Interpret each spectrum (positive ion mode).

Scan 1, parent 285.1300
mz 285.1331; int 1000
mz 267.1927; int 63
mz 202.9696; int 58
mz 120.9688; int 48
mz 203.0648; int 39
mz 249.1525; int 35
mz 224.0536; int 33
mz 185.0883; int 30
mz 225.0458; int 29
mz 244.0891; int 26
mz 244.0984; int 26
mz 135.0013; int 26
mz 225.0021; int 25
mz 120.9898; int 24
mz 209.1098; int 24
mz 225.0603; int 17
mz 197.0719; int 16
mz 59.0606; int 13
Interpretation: Mass differences fit HCl to 249.1525. Low-mass fragments fit 59.0606 C2H7N2+. Formula: undetermined. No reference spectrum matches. It comes off at 26 s.

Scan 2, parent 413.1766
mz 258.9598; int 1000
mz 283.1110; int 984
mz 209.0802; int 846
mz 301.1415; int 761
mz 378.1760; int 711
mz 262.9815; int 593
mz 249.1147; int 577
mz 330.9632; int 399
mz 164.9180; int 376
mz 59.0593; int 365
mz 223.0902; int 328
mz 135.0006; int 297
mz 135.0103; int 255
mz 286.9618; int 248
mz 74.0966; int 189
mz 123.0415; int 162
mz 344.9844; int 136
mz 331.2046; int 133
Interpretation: Low-mass fragments fit 74.0966 C4H12N+, 59.0593 C2H7N2+. Formula: undetermined. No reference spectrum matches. It comes off at 27 s.

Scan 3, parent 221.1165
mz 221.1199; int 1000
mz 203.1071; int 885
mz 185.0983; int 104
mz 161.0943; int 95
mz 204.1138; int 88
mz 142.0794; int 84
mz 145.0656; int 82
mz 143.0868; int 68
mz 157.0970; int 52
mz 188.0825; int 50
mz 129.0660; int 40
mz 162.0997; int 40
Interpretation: Mass differences fit H2O to 203.1071, C2H4O2 to 161.0943. Tentative formulas, best first: C13H17O3+ (28% of fragment height). Top candidate: [M+H]+ of C13H16O3. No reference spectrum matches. It comes off at 28 s.

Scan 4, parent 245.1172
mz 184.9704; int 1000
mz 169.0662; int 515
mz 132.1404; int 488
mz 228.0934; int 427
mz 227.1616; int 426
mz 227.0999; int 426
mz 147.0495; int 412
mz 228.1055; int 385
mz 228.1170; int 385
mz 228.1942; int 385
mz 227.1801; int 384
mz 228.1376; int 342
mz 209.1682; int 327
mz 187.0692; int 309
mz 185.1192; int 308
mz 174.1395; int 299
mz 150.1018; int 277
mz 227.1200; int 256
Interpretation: Low-mass fragments fit 150.1018 C8H12N3+. Formula: undetermined. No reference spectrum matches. It comes off at 28 s.

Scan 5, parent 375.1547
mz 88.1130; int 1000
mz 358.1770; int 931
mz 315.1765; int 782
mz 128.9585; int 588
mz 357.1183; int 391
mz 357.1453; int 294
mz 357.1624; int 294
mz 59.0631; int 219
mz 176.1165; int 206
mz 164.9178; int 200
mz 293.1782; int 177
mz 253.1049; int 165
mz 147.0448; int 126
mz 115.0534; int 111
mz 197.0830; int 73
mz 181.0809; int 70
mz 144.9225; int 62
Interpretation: Mass differences fit H2O to 357.1453. Low-mass fragments fit 115.0534 C9H7+. Formula: undetermined. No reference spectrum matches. It comes off at 29 s.

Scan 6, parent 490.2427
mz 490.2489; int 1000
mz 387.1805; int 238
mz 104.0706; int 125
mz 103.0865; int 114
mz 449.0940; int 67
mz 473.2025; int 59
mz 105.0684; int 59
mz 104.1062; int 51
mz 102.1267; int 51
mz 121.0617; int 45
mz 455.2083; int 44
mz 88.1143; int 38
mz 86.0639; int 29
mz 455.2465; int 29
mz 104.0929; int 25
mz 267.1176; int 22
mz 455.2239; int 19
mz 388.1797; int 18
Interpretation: Low-mass fragments fit 104.1062 C5H14NO+, 104.0706 C4H10NO2+, 103.0865 C4H11N2O+, 102.1267 C6H16N+. Formula: undetermined. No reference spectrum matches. It comes off at 35 s.

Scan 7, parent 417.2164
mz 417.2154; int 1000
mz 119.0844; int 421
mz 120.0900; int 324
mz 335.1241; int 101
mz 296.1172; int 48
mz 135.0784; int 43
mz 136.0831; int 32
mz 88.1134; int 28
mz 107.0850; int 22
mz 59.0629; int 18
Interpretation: Low-mass fragments fit 119.0844 C9H11+, 107.0850 C8H11+. Formula: undetermined. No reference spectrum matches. It comes off at 45 s.

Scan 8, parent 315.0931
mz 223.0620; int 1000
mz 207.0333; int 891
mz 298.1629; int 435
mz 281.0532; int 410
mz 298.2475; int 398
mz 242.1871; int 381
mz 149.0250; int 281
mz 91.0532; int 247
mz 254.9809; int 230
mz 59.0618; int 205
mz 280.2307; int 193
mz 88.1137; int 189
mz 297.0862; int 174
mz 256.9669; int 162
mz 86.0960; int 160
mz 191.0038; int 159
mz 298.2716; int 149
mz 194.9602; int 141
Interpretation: Low-mass fragments fit 91.0532 C7H7+, 86.0960 C5H12N+. Formula: undetermined. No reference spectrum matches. It comes off at 58 s.

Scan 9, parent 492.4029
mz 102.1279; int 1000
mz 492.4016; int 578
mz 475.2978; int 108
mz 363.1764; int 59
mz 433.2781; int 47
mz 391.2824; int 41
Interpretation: Low-mass fragments fit 102.1279 C6H16N+. Tentative formulas, best first: C30H54NO4+ (32% of fragment height). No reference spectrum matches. It comes off at 160 s.

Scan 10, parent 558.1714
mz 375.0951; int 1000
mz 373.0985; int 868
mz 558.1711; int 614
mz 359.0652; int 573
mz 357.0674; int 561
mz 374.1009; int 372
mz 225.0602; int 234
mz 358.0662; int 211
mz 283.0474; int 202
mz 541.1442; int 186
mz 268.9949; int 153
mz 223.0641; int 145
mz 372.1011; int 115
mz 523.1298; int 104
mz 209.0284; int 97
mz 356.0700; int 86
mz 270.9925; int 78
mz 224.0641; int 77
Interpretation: Mass differences fit NH3 to 541.1442. Tentative formulas, best first: C23H32N3O11S+ (97% of fragment height). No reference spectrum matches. It comes off at 178 s.

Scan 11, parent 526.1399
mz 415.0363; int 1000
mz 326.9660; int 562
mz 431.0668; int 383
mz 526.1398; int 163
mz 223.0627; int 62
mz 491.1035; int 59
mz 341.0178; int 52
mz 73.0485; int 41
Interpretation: Reads as siloxane background ion. It comes off at 210 s.

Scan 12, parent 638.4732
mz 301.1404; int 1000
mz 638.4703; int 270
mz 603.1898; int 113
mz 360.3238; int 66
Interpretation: Tentative formulas, best first: C33H69NO8P+ (62% of fragment height). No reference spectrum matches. It comes off at 274 s.

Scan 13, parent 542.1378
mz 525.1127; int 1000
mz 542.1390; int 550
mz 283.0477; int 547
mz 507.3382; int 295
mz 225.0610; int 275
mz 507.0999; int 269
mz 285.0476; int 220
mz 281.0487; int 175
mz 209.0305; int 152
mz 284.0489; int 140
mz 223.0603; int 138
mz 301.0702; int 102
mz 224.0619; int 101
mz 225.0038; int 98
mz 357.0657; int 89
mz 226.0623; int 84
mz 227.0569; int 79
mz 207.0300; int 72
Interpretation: Mass differences fit NH3 to 525.1127, H2O + NH3 to 507.0999. Tentative formulas, best first: C25H24N3O11+ (87% of fragment height). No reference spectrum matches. It comes off at 279 s.

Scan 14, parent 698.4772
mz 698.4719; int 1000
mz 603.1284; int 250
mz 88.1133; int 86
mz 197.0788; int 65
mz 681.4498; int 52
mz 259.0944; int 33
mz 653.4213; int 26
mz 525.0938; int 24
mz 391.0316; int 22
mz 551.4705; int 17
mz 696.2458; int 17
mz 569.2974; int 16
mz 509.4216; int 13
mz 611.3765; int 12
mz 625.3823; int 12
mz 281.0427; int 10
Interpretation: Mass differences fit NH3 to 681.4498, C2H7N to 653.4213. Formula: undetermined. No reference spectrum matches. It comes off at 343 s.

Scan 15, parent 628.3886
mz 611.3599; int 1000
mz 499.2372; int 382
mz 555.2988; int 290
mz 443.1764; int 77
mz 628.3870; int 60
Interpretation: Mass differences fit NH3 to 611.3599. Tentative formulas, best first: C29H58NO13+ (89% of fragment height); C42H50N3O2+ (94% of fragment height). Top candidate: [M+NH4]+ of C29H54O13. Assuming C29H58NO13+: assigned ions: 611.3599 C29H55O13+, 555.2988 C25H47O13+, 499.2372 C21H39O13+, 443.1764 C17H31O13+. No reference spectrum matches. It comes off at 355 s.

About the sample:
Run details: material: lipid standards; method: QTOF positive mode; run type: standard
Project: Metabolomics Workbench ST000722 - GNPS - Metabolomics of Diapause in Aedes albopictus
Keywords: Metabolomics Workbench, ST000722, MS analysis
